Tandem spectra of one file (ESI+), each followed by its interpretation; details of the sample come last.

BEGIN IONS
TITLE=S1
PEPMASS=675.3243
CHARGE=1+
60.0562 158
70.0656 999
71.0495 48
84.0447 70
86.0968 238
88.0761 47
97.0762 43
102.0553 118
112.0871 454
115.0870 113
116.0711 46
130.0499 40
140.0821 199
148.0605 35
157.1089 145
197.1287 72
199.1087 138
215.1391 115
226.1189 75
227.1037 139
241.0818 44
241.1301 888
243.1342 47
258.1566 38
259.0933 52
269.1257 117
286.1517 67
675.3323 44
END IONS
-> Fragments with one fitting formula: 140.0821 C6H10N3O+, 115.0870 C5H11N2O+, 112.0871 C5H10N3+, 102.0553 C4H8NO2+, 86.0968 C5H12N+, 84.0447 C4H6NO+, 70.0656 C4H8N+. Often a marker: 86.0968 (leucine or isoleucine immonium), 70.0656 (proline immonium); isomers are possible. Retention time: 1.0 min.

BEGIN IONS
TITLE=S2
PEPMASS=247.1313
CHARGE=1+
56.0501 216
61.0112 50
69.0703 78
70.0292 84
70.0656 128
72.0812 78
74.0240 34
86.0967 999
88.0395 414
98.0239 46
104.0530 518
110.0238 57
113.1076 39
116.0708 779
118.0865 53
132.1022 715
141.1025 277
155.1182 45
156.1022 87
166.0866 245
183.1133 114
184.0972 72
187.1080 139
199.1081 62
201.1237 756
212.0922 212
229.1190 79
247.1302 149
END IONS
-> Fragments with one fitting formula: 141.1025 C7H13N2O+, 86.0967 C5H12N+, 72.0812 C4H10N+, 70.0656 C4H8N+, 70.0292 C3H4NO+, 69.0703 C5H9+, 56.0501 C3H6N+. Often a marker: 86.0967 (leucine or isoleucine immonium); isomers are possible. Retention time: 1.1 min.

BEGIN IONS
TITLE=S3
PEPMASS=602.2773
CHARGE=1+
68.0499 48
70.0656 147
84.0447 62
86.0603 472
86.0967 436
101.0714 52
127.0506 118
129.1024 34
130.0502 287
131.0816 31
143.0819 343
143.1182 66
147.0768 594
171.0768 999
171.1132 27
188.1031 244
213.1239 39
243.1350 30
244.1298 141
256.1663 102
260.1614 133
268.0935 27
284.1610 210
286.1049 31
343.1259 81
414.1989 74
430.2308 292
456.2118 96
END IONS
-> Fragments with one fitting formula: 171.0768 C7H11N2O3+, 147.0768 C5H11N2O3+, 143.1182 C7H15N2O+, 143.0819 C6H11N2O2+, 130.0502 C5H8NO3+, 127.0506 C5H7N2O2+, 101.0714 C4H9N2O+, 86.0967 C5H12N+, 86.0603 C4H8NO+, 84.0447 C4H6NO+, 70.0656 C4H8N+. Often a marker: 86.0967 (leucine or isoleucine immonium); isomers are possible. Retention time: 1.1 min.

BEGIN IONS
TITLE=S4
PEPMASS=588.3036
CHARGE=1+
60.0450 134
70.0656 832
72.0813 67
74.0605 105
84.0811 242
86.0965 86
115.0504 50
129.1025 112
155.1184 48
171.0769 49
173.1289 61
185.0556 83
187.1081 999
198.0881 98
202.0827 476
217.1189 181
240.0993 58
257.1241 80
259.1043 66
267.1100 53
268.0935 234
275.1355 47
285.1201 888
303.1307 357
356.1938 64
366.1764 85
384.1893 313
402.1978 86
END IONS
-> Fragments with one fitting formula: 129.1025 C6H13N2O+, 115.0504 C4H7N2O2+, 86.0965 C5H12N+, 84.0811 C5H10N+, 74.0605 C3H8NO+, 72.0813 C4H10N+, 70.0656 C4H8N+, 60.0450 C2H6NO+. Often a marker: 84.0811 (lysine or pipecolate immonium), 70.0656 (proline immonium); isomers are possible. Retention time: 1.2 min.

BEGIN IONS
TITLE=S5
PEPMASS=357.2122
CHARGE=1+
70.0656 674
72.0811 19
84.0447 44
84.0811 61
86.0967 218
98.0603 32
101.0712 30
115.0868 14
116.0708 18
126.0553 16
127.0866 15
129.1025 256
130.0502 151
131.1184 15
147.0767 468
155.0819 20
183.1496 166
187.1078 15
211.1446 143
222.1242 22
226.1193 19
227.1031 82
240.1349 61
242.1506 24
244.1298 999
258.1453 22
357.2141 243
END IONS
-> [M+H]+ of C16H28N4O5; a weak lead is Ile-Pro-Gln, CCC(C)C(N)C(=O)N1CCCC1C(=O)NC(CCC(N)=O)C(=O)O or something close to it. Estimated probability 0.52. Retention time: 1.1 min.
Ranked candidates for C16H28N4O5 [M+H]+: 15% Leu-Pro-Gln, CC(C)CC(N)C(=O)N1CCCC1C(=O)NC(CCC(N)=O)C(=O)O; 12% Ile-Pro-Gln, CCC(C)C(N)C(=O)N1CCCC1C(=O)NC(CCC(N)=O)C(=O)O; 73% something else
Peak assignments: m/z 70.0656 C4H8N+; m/z 84.0447 C4H6NO+; m/z 84.0811 C5H10N+; m/z 86.0967 C5H12N+; m/z 129.1025 C6H13N2O+; m/z 130.0502 C5H8NO3+; m/z 147.0767 C5H11N2O3+; m/z 183.1496 C10H19N2O+; m/z 211.1446 C11H19N2O2+; m/z 227.1031 C10H15N2O4+; m/z 240.1349 C11H18N3O3+; m/z 244.1298 C10H18N3O4+; m/z 357.2141 C16H29N4O5+ precursor

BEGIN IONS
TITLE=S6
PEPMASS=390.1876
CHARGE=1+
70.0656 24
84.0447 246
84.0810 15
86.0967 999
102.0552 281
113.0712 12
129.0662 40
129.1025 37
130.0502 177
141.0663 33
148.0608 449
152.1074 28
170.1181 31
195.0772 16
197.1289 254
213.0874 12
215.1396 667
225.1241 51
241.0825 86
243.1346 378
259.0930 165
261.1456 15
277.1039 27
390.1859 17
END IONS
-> [M+H]+ of C16H27N3O8; a weak lead is Leu-Glu-Glu, CC(C)CC(N)C(=O)NC(CCC(=O)O)C(=O)NC(CCC(=O)O)C(=O)O or something close to it. Likely class: Polypeptides. Estimated probability 0.52. Retention time: 1.0 min.
Ranked candidates for C16H27N3O8 [M+H]+: 40% Leu-Glu-Glu, CC(C)CC(N)C(=O)NC(CCC(=O)O)C(=O)NC(CCC(=O)O)C(=O)O; 6% Ile-Glu-Glu, CCC(C)C(N)C(=O)NC(CCC(=O)O)C(=O)NC(CCC(=O)O)C(=O)O; 54% something else
Peak assignments: m/z 84.0447 C4H6NO+; m/z 86.0967 C5H12N+; m/z 102.0552 C4H8NO2+; m/z 129.0662 C5H9N2O2+; m/z 130.0502 C5H8NO3+; m/z 148.0608 C5H10NO4+; m/z 197.1289 C10H17N2O2+; m/z 215.1396 C10H19N2O3+; m/z 225.1241 C11H17N2O3+; m/z 241.0825 C10H13N2O5+; m/z 243.1346 C11H19N2O4+; m/z 259.0930 C10H15N2O6+; m/z 390.1859 C16H28N3O8+ precursor

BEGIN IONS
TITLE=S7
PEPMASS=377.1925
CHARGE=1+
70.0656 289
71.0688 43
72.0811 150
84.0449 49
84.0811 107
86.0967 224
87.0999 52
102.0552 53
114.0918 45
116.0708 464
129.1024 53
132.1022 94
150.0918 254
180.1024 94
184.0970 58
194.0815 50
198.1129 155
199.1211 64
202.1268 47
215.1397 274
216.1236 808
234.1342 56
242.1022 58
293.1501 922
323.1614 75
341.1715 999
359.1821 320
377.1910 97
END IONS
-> Likely formula C16H28N2O8 ([M+H]+, ion C16H29N2O8+). Likely class: Carboxylic acids and derivatives. Estimated probability 0.90. Retention time: 1.1 min.
Ranked candidates for C16H28N2O8 [M+H]+: 9% CC(C)C(NCC(=O)C(O)C(O)C(O)CO)C(=O)N1CCCC1C(=O)O (in silico); 5% CC(C)C(NCC1(O)OC(CO)C(O)C1O)C(=O)N1CCCC1C(=O)O (in silico); 86% something else
Peak assignments: m/z 70.0656 C4H8N+; m/z 72.0811 C4H10N+; m/z 84.0449 C4H6NO+; m/z 84.0811 C5H10N+; m/z 86.0967 C5H12N+; m/z 102.0552 C4H8NO2+; m/z 114.0918 C6H12NO+; m/z 116.0708 C5H10NO2+; m/z 129.1024 C6H13N2O+; m/z 132.1022 C6H14NO2+; m/z 150.0918 C9H12NO+; m/z 180.1024 C10H14NO2+; m/z 184.0970 C9H14NO3+; m/z 194.0815 C10H12NO3+; m/z 198.1129 C10H16NO3+; m/z 215.1397 C10H19N2O3+; m/z 216.1236 C10H18NO4+; m/z 234.1342 C10H20NO5+; m/z 242.1022 C11H16NO5+; m/z 293.1501 C15H21N2O4+; m/z 323.1614 C16H23N2O5+; m/z 341.1715 C16H25N2O6+; m/z 359.1821 C16H27N2O7+; m/z 377.1910 C16H29N2O8+ precursor

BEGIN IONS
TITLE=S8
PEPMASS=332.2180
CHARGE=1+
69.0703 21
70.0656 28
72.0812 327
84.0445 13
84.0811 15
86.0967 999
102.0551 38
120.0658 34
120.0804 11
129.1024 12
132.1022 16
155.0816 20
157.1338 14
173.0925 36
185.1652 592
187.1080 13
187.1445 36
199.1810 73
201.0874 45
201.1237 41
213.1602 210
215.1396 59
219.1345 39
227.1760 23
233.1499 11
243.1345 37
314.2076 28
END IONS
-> Likely formula C15H29N3O5 ([M+H]+, ion C15H30N3O5+). Likely class: Polypeptides. Estimated probability 0.98. Retention time: 1.1 min.
Ranked candidates for C15H29N3O5 [M+H]+: 9% Ile-Ile-Ser, CCC(C)C(N)C(=O)NC(C(=O)NC(CO)C(=O)O)C(C)CC; 8% Ile-Leu-Ser, CCC(C)C(N)C(=O)NC(CC(C)C)C(=O)NC(CO)C(=O)O; 7% Leu-Ile-Ser, CCC(C)C(NC(=O)C(N)CC(C)C)C(=O)NC(CO)C(=O)O; 5% Leu-Leu-Ser, CC(C)CC(N)C(=O)NC(CC(C)C)C(=O)NC(CO)C(=O)O; 71% something else
Peak assignments: m/z 72.0812 C4H10N+; m/z 86.0967 C5H12N+; m/z 185.1652 C10H21N2O+; m/z 199.1810 C11H23N2O+; m/z 201.0874 C8H13N2O4+; m/z 201.1237 C9H17N2O3+; m/z 213.1602 C11H21N2O2+; m/z 215.1396 C10H19N2O3+

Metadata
Source: Bacteroides thetaiotaomicron
Instrument: Q Exactive
Preparation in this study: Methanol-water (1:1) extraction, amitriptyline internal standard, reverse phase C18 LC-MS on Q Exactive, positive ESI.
Setting: anaerobic
Material: culture supernatant
Method: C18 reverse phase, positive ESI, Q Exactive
Treatment: IQ
Medium: diluted BHI
Extract: methanol-water (1:1)
Dose: 20 uL
Time: 24 h
Strain: VPI-5482
Dataset: Bacteroides thetaiotaomicron
Repository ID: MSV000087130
